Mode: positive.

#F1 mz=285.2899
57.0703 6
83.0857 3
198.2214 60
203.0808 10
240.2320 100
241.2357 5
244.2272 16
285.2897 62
C17H37N2O+; most likely C17H36N2O as [M+H]+. No structure assigned. Eluted at 348 s.
Candidates for C17H36N2O [M+H]+, with the chance of each: N-[3-(Dimethylamino)propyl]dodecanamide, CCCCCCCCCCCC(=O)NCCCN(C)C: 11% | N-[3-(ethylamino)propyl]dodecanamide, CCCCCCCCCCCC(=O)NCCCNCC: 7% | N-[2-(dimethylamino)ethyl]tridecanamide, CCCCCCCCCCCCC(=O)NCCN(C)C: 5% | not listed: 77%
Peak formulas, by exact mass: 57.0703 = C4H9+ | 198.2214 = C13H28N+ loss of C4H9NO | 240.2320 = C15H30NO+ loss of C2H7N | 285.2897 = precursor

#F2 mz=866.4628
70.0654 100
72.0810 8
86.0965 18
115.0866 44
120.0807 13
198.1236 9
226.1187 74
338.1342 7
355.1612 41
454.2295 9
C39H64N9O13+; most likely C39H63N9O13 as [M+H]+. No structure assigned. Eluted at 275 s.
Peak formulas, by exact mass: 70.0654 = C4H8N+ | 72.0810 = C4H10N+ | 86.0965 = C5H12N+ | 115.0866 = C5H11N2O+ | 120.0807 = C8H10N+ | 198.1236 = C9H16N3O2+ | 226.1187 = C10H16N3O3+ | 338.1342 = C15H20N3O6+

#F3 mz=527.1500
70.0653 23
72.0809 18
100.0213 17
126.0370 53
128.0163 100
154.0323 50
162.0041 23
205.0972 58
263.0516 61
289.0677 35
Fragments with one fitting formula: 72.0809 C4H10N+, 70.0653 C4H8N+. Possible markers: 70.0653 (proline immonium). No confident formula. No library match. Eluted at 316 s.

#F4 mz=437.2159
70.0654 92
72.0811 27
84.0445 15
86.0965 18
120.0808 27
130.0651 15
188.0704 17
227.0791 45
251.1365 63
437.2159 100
[M+Na]+ of C22H30N4O4; a weak lead is CCC(C)C(NC(=O)C1CCCN1)C(=O)NC(Cc1c[nH]c2ccccc12)C(=O)O or something close to it. Another ion of the same compound would help confirm this. Eluted at 263 s.
Peak formulas, by exact mass: 70.0654 = C4H8N+ | 72.0811 = C4H10N+ | 84.0445 = C4H6NO+ | 86.0965 = C5H12N+ | 120.0808 = C8H10N+ | 130.0651 = C9H8N+ | 188.0704 = C11H10NO2+ | 227.0791 = C11H12N2NaO2+ | 251.1365 = C11H20N2NaO3+ | 437.2159 = precursor

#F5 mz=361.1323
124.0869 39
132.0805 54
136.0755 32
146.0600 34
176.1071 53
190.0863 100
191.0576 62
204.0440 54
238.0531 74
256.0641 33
C17H21N4O3S+; most likely C17H20N4O3S as [M+H]+. No structure assigned. Eluted at 306 s.
Candidates for C17H20N4O3S [M+H]+, with the chance of each: Cc1cc(C)nc(NS(=O)(=O)c2ccc3c(c2)C(C)(C)CC(=O)N3)n1 (in silico): 15% | CC(=O)C=C(C)Nc1ccc(S(=O)(=O)Nc2nc(C)cc(C)n2)cc1: 4% | not listed: 81%
Peak formulas, by exact mass: 124.0869 = C6H10N3+ | 132.0805 = C9H10N+ | 136.0755 = C8H10NO+ | 146.0600 = C9H8NO+ | 176.1071 = C11H14NO+ | 190.0863 = C11H12NO2+ | 191.0576 = C10H9NO3+• | 238.0531 = C11H12NO3S+

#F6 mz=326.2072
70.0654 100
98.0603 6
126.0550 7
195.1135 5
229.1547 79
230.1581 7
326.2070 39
[M+H]+ of C16H27N3O4; a weak lead is Pro-Pro-Ile, CCC(C)C(NC(=O)C1CCCN1C(=O)C1CCCN1)C(=O)O or something close to it. Likely class: Polypeptides. Eluted at 267 s.
Candidates for C16H27N3O4 [M+H]+, with the chance of each: Pro-Pro-Ile, CCC(C)C(NC(=O)C1CCCN1C(=O)C1CCCN1)C(=O)O: 6% | Pro-Pro-Leu, CC(C)CC(NC(=O)C1CCCN1C(=O)C1CCCN1)C(=O)O: 6% | not listed: 88%
Peak formulas, by exact mass: 70.0654 = C4H8N+ | 98.0603 = C5H8NO+ | 126.0550 = C6H8NO2+ | 195.1135 = C10H15N2O2+ | 229.1547 = C11H21N2O3+ loss of C5H7NO | 326.2070 = precursor

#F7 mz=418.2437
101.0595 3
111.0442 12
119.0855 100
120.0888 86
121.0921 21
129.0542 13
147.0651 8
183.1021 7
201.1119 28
[M+NH4]+ of C20H32O8; best candidate, uncertain: (AA-BD)2 cylic, O=C1CCCCC(=O)OCCCCOC(=O)CCCCC(=O)OCCCCO1. This scan alone may not settle the call. Eluted at 391 s.
Candidates for C20H32O8 [M+NH4]+, with the chance of each: (AA-BD)2 cylic, O=C1CCCCC(=O)OCCCCOC(=O)CCCCC(=O)OCCCCO1: 56% | not listed: 44%
Peak formulas, by exact mass: 111.0442 = C6H7O2+ | 119.0855 = C9H11+ | 129.0542 = C6H9O3+ | 147.0651 = C6H11O4+ | 183.1021 = C10H15O3+ | 201.1119 = C10H17O4+

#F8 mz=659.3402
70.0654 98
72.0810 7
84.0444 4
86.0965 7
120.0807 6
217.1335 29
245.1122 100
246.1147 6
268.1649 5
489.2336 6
[M+H]+ of C32H46N6O9; probably CC(NC(=O)C(N)C(C)C)C(=O)N1CCCC1C(=O)NC(Cc1ccccc1)C(=O)N1CCCC1C(=O)NC(CCC(=O)O)C(=O)O or a near isomer. Likely class: Carboxylic acids and derivatives. Eluted at 243 s.
Candidates for C32H46N6O9 [M+H]+, with the chance of each: CC(NC(=O)C(N)C(C)C)C(=O)N1CCCC1C(=O)NC(Cc1ccccc1)C(=O)N1CCCC1C(=O)NC(CCC(=O)O)C(=O)O: 73% | not listed: 27%
Peak formulas, by exact mass: 70.0654 = C4H8N+ | 72.0810 = C4H10N+ | 84.0444 = C4H6NO+ | 86.0965 = C5H12N+ | 120.0807 = C8H10N+ | 217.1335 = C13H17N2O+ | 245.1122 = C10H17N2O5+ | 268.1649 = C13H22N3O3+ | 489.2336 = C24H33N4O7+

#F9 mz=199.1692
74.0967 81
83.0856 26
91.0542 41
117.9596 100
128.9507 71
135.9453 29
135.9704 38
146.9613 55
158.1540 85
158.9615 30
C12H23O2+; most likely C12H22O2 as [M+H]+. No structure assigned. Much of the strong signal is not assigned to this ion. Eluted at 361 s.

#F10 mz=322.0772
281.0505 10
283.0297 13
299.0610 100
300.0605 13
Likely siloxane background ion. Eluted at 344 s.

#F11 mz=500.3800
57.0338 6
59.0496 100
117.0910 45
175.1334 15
[M+NH4]+ of C24H50O9, probably PPG (8), CC(O)COC(C)COC(C)COC(C)COC(C)COC(C)COC(C)COC(C)CO. Likely class: Organooxygen compounds. Eluted at 345 s.
Candidates for C24H50O9 [M+NH4]+, with the chance of each: PPG (8), CC(O)COC(C)COC(C)COC(C)COC(C)COC(C)COC(C)COC(C)CO: 72% | CC(O)COC(C)COC(C)COC(C)COCC(C)OCC(C)OCC(C)OCC(C)O: 6% | not listed: 22%
Peak formulas, by exact mass: 57.0338 = C3H5O+ | 59.0496 = C3H7O+ | 117.0910 = C6H13O2+ | 175.1334 = C9H19O3+

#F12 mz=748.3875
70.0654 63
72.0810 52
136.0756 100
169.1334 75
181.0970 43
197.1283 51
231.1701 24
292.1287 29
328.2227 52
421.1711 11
[M+H]+ of C35H53N7O11; a weak lead is CC(C)CC(NC(=O)C(NC(=O)C1CCCN1C(=O)C(CCC(=O)O)NC(=O)C(CCC(N)=O)NC(=O)C(N)Cc1ccc(O)cc1)C(C)C)C(=O)O or something close to it. Likely class: Carboxylic acids and derivatives. Eluted at 246 s.
Candidates for C35H53N7O11 [M+H]+, with the chance of each: CC(C)CC(NC(=O)C(NC(=O)C1CCCN1C(=O)C(CCC(=O)O)NC(=O)C(CCC(N)=O)NC(=O)C(N)Cc1ccc(O)cc1)C(C)C)C(=O)O: 54% | not listed: 46%
Peak formulas, by exact mass: 70.0654 = C4H8N+ | 72.0810 = C4H10N+ | 136.0756 = C8H10NO+ | 169.1334 = C9H17N2O+ | 181.0970 = C9H13N2O2+ | 197.1283 = C10H17N2O2+ | 231.1701 = C11H23N2O3+ | 292.1287 = C14H18N3O4+ | 328.2227 = C16H30N3O4+

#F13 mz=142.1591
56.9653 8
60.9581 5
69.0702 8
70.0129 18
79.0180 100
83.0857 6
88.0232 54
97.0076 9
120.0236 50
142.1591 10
Ion formula C9H20N+; adduct and structure open. Much of the strong signal is not assigned to this ion. Eluted at 276 s.

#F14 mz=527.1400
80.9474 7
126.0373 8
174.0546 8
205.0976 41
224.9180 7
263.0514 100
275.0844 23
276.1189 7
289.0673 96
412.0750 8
No confident formula. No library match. Eluted at 373 s.

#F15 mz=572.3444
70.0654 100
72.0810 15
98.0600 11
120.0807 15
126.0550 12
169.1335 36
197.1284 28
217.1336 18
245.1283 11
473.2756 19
[M+H]+ of C30H45N5O6; a weak lead is CC(C)CC(NC(=O)C(Cc1ccccc1)NC(=O)C1CCCN1C(=O)C1CCCN1C(=O)C(N)C(C)C)C(=O)O or something close to it. Eluted at 277 s.
Candidates for C30H45N5O6 [M+H]+, with the chance of each: CC(C)CC(NC(=O)C(Cc1ccccc1)NC(=O)C1CCCN1C(=O)C1CCCN1C(=O)C(N)C(C)C)C(=O)O: 62% | not listed: 38%
Peak formulas, by exact mass: 70.0654 = C4H8N+ | 72.0810 = C4H10N+ | 98.0600 = C5H8NO+ | 120.0807 = C8H10N+ | 126.0550 = C6H8NO2+ | 169.1335 = C9H17N2O+ | 197.1284 = C10H17N2O2+ | 217.1336 = C13H17N2O+ | 245.1283 = C14H17N2O2+ | 473.2756 = C25H37N4O5+ loss of C5H9NO

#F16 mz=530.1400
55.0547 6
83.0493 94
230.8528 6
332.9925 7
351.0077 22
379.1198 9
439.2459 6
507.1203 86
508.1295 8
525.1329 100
Fragments with one fitting formula: 83.0493 C5H7O+, 55.0547 C4H7+. No confident formula. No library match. Eluted at 359 s.

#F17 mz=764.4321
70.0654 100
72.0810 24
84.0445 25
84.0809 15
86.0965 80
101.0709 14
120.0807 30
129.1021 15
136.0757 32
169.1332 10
C38H59N7NaO8+; most likely C38H59N7O8 as [M+Na]+. No structure assigned. Likely class: Polypeptides. Another ion of the same compound would help confirm this. Eluted at 298 s.
Peak formulas, by exact mass: 70.0654 = C4H8N+ | 72.0810 = C4H10N+ | 84.0445 = C4H6NO+ | 84.0809 = C5H10N+ | 86.0965 = C5H12N+ | 101.0709 = C4H9N2O+ | 120.0807 = C8H10N+ | 129.1021 = C6H13N2O+ | 136.0757 = C8H10NO+ | 169.1332 = C9H17N2O+

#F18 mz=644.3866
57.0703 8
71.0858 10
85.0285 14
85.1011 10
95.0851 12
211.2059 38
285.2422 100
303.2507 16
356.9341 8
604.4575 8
Best ion formula, uncertain: C29H58NO14+. Eluted at 388 s.
Peak formulas, by exact mass: 57.0703 = C4H9+ | 71.0858 = C5H11+ | 85.0285 = C4H5O2+ | 85.1011 = C6H13+ | 95.0851 = C7H11+ | 211.2059 = C14H27O+ | 285.2422 = C17H33O3+

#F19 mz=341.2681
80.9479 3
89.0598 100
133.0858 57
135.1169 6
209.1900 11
C20H37O4+; most likely C20H36O4 as [M+H]+. No structure assigned. Eluted at 397 s.
Peak formulas, by exact mass: 135.1169 = C10H15+ | 209.1900 = C14H25O+

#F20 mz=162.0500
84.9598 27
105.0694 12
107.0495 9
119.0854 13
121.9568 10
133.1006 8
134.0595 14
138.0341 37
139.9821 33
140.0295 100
No confident formula. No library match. Eluted at 353 s.

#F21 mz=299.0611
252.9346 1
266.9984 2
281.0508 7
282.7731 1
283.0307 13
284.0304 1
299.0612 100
Likely metal adduct ion. Eluted at 344 s.

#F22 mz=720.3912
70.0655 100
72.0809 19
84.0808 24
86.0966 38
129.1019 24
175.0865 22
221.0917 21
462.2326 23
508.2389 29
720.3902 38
C32H55N7NaO10+; most likely C32H55N7O10 as [M+Na]+. No structure assigned. This scan alone may not settle the call. Eluted at 250 s.
Peak formulas, by exact mass: 70.0655 = C4H8N+ | 72.0809 = C4H10N+ | 84.0808 = C5H10N+ | 86.0966 = C5H12N+ | 129.1019 = C6H13N2O+ | 175.0865 = C10H11N2O+ | 221.0917 = C11H13N2O3+ | 720.3902 = precursor

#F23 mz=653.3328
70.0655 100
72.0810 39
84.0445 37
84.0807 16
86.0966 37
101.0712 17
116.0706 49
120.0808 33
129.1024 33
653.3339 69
Fragments with one fitting formula: 129.1024 C6H13N2O+, 120.0808 C8H10N+, 116.0706 C5H10NO2+, 101.0712 C4H9N2O+, 86.0966 C5H12N+, 84.0807 C5H10N+, 84.0445 C4H6NO+, 72.0810 C4H10N+, 70.0655 C4H8N+. Possible markers: 120.0808 (phenylalanine immonium), 86.0966 (leucine or isoleucine immonium), 84.0807 (lysine or pipecolate immonium). No confident formula. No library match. Eluted at 252 s.

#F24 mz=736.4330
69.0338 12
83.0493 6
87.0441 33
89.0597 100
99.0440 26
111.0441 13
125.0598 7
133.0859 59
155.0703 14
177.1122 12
C32H66NO17+; most likely C32H62O17 as [M+NH4]+. No structure assigned. Eluted at 260 s.
Candidates for C32H62O17 [M+NH4]+, with the chance of each: OCCOCCOCCOCCOCCOCCOCCOC1COC2C(OCCOCCOCCOCCOCCOCCO)COC12 (in silico): 12% | not listed: 88%
Peak formulas, by exact mass: 69.0338 = C4H5O+ | 83.0493 = C5H7O+ | 87.0441 = C4H7O2+ | 89.0597 = C4H9O2+ | 99.0440 = C5H7O2+ | 111.0441 = C6H7O2+ | 125.0598 = C7H9O2+ | 133.0859 = C6H13O3+ | 155.0703 = C8H11O3+ | 177.1122 = C8H17O4+

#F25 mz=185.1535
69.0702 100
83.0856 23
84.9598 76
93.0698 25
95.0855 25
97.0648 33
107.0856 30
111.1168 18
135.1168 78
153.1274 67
C11H21O2+; most likely C11H20O2 as [M+H]+. No structure assigned. Eluted at 360 s.
Peak formulas, by exact mass: 69.0702 = C5H9+ | 83.0856 = C6H11+ | 93.0698 = C7H9+ loss of C4H12O2 | 95.0855 = C7H11+ loss of C4H10O2 | 97.0648 = C6H9O+ loss of C5H12O | 107.0856 = C8H11+ loss of C3H10O2 | 111.1168 = C8H15+ loss of C3H6O2 | 135.1168 = C10H15+ loss of CH6O2 | 153.1274 = C10H17O+ loss of CH4O

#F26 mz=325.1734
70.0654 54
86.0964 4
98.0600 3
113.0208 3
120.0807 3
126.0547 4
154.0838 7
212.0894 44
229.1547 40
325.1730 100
Fragments with one fitting formula: 120.0807 C8H10N+, 98.0600 C5H8NO+, 86.0964 C5H12N+, 70.0654 C4H8N+. Possible markers: 70.0654 (proline immonium). No confident formula. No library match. Eluted at 263 s.

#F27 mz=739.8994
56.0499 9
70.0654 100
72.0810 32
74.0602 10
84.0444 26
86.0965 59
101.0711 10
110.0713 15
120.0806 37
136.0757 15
Fragments with one fitting formula: 136.0757 C8H10NO+, 120.0806 C8H10N+, 110.0713 C5H8N3+, 101.0711 C4H9N2O+, 86.0965 C5H12N+, 84.0444 C4H6NO+, 74.0602 C3H8NO+, 72.0810 C4H10N+, 70.0654 C4H8N+, 56.0499 C3H6N+. Possible markers: 136.0757 (tyrosine immonium), 120.0806 (phenylalanine immonium), 86.0965 (leucine or isoleucine immonium). No confident formula. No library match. Eluted at 313 s.

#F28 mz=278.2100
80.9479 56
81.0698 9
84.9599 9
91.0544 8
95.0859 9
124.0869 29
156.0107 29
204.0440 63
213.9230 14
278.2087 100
Fragments with one fitting formula: 95.0859 C7H11+, 91.0544 C7H7+, 81.0698 C6H9+. No confident formula. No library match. Eluted at 396 s.

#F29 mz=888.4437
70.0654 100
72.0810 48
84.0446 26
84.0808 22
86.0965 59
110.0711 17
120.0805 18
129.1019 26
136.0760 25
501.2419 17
C39H63N9NaO13+; most likely C39H63N9O13 as [M+Na]+. No structure assigned. Another ion of the same compound would help confirm this. Eluted at 275 s.
Peak formulas, by exact mass: 70.0654 = C4H8N+ | 72.0810 = C4H10N+ | 84.0446 = C4H6NO+ | 84.0808 = C5H10N+ | 86.0965 = C5H12N+ | 110.0711 = C5H8N3+ | 120.0805 = C8H10N+ | 129.1019 = C6H13N2O+ | 136.0760 = C8H10NO+

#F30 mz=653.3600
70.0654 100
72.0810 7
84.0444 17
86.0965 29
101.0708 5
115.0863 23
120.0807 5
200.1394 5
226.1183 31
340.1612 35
C29H49N8O9+; most likely C29H48N8O9 as [M+H]+. No structure assigned. Eluted at 306 s.
Peak formulas, by exact mass: 70.0654 = C4H8N+ | 72.0810 = C4H10N+ | 84.0444 = C4H6NO+ | 86.0965 = C5H12N+ | 101.0708 = C4H9N2O+ | 115.0863 = C5H11N2O+ | 120.0807 = C8H10N+ | 200.1394 = C9H18N3O2+ | 226.1183 = C10H16N3O3+

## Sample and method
Source given for the study: food fermentation metagenome
Acquired on: Q Exactive
Preparation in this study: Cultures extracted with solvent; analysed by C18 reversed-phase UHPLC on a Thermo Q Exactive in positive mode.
Sample metadata: treatment: monoculture; method: C18 RP-UHPLC positive, Q Exactive
Dataset: cheese cultures - Jan 2018
MassIVE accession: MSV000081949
